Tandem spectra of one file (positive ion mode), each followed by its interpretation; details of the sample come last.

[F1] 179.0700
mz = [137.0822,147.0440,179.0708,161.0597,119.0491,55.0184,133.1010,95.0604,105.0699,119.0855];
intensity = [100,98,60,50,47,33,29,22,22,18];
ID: Composition C10H11O3+; not identified further. Estimated probability 1.00. Observed at 8.5 min.
Peak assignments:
  179.0708 precursor
  161.0597 C10H9O2+ (H2O lost)
  147.0440 C9H7O2+ (CH4O lost)
  119.0491 C8H7O+ (C2H4O2 lost)
  105.0699 C8H9+ (C2H2O3 lost)
  55.0184 C3H3O+

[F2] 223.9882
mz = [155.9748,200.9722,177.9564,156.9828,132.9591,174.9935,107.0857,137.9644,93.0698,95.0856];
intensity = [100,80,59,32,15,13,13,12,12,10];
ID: Likely inorganic or metal-containing ion. Estimated probability 0.80. Observed at 8.6 min.

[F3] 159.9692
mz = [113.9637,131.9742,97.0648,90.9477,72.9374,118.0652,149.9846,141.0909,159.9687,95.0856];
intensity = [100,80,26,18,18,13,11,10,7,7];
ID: Likely inorganic or metal-containing ion. Estimated probability 0.80. Observed at 8.6 min.

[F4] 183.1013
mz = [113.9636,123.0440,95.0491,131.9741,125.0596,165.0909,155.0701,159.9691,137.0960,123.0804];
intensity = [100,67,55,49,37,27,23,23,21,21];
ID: Ion C10H15O3+, likely [M+H]+ of C10H14O3; structure open. Estimated probability 0.81. Observed at 8.6 min.
Peak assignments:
  165.0909 C10H13O2+ (H2O lost)
  155.0701 C8H11O3+ (C2H4 lost)
  137.0960 C9H13O+ (CH2O2 lost)
  125.0596 C7H9O2+ (C3H6O lost)
  123.0440 C7H7O2+ (C3H8O lost)
  95.0491 C6H7O+ (C4H8O2 lost)

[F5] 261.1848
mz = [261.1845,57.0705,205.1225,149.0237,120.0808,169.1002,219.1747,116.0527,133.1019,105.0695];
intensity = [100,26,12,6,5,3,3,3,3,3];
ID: Neutral losses: C2H2O to 219.1747, C4H8 to 205.1225. Candidate ion formulas, none certain: C17H25O2+ (score 0.60, explains 56%). Under C17H25O2+: peaks explained: 219.1747 C15H23O+, 205.1225 C13H17O2+, 133.1019 C10H13+, 105.0695 C8H9+, 57.0705 C4H9+. Observed at 8.6 min.

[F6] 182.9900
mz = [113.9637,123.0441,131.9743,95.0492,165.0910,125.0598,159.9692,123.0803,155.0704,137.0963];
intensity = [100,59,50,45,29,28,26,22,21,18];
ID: Likely inorganic or metal-containing ion. A better scan would help confirm this. Estimated probability 0.78. Observed at 8.6 min.

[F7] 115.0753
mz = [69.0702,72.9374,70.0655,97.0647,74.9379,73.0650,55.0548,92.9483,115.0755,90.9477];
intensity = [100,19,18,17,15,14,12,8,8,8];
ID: Neutral losses: H2O to 97.0647, C2H2O to 73.0650, CH2O2 to 69.0702, C2H4O2 to 55.0548. By mass alone: 73.0650 C4H9O+, 70.0655 C4H8N+, 69.0702 C5H9+, 55.0548 C4H7+. Commonly read as 70.0655 (proline immonium), though other structures fit. Observed at 8.6 min.

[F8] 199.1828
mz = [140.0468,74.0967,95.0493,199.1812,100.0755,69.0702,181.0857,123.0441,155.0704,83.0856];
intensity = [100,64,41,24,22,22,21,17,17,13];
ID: By mass alone: 69.0702 C5H9+. Observed at 8.6 min.

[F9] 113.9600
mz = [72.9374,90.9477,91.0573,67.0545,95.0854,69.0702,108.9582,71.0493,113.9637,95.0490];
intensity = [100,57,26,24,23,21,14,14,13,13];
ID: Likely inorganic or metal-containing ion. A better scan would help confirm this. Estimated probability 0.78. Observed at 8.6 min.

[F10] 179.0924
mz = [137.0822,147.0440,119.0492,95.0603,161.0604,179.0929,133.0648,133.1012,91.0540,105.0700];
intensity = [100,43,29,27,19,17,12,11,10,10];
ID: Ion C8H11N4O+, likely [M+H]+ of C8H10N4O; structure open. A better scan would help confirm this. Estimated probability 0.85. Observed at 8.7 min.
Peak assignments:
  179.0929 precursor
  137.0822 C6H9N4+ (C2H2O lost)
  95.0603 C5H7N2+ (C3H4N2O lost)

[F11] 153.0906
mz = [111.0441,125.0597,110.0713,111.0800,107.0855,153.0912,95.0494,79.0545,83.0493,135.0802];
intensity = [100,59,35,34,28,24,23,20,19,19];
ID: Best ion formula, uncertain: C9H13O2+. Estimated probability 0.78. Observed at 8.7 min.
Peak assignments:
  153.0912 precursor
  135.0802 C9H11O+ (H2O lost)
  125.0597 C7H9O2+ (C2H4 lost)
  111.0800 C7H11O+ (C2H2O lost)
  111.0441 C6H7O2+ (C3H6 lost)
  107.0855 C8H11+ (CH2O2 lost)
  95.0494 C6H7O+ (C3H6O lost)
  83.0493 C5H7O+ (C4H6O lost)
  79.0545 C6H7+ (C3H6O2 lost)

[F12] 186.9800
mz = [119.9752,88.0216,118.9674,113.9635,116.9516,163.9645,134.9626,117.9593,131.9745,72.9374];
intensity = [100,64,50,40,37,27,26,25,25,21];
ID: Likely inorganic or metal-containing ion. Estimated probability 0.80. Observed at 8.7 min.

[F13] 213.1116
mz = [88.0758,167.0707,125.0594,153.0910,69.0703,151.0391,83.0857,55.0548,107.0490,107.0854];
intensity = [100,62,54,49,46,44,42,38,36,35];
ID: Ion C11H17O4+, likely [M+H]+ of C11H16O4; structure open. A better scan would help confirm this. Estimated probability 0.74. Observed at 8.7 min.
Peak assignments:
  167.0707 C9H11O3+ (C2H6O lost)
  153.0910 C9H13O2+ (C2H4O2 lost)
  151.0391 C8H7O3+ (C3H10O lost)
  125.0594 C7H9O2+ (C4H8O2 lost)
  107.0854 C8H11+
  107.0490 C7H7O+
  83.0857 C6H11+
  69.0703 C5H9+
  55.0548 C4H7+

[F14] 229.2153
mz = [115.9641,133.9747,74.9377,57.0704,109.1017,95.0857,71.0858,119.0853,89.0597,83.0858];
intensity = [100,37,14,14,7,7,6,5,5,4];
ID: Composition C14H29O2+; not identified further. Much of the strong signal is not assigned to this ion. Observed at 8.7 min.

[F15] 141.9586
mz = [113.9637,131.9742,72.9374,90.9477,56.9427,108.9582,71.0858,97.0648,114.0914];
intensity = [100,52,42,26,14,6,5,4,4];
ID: Likely inorganic or metal-containing ion. Estimated probability 0.80. Observed at 8.8 min.

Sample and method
Species: Homo sapiens
Instrument: Q Exactive
Preparation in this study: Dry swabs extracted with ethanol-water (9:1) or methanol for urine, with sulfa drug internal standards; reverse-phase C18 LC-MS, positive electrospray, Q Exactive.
Material: anal region
Clinical group: healthy
Extract: ethanol-water (9:1)
Method: C18 positive ESI, Q Exactive
Data set: Amerindians UrbanizationGradient
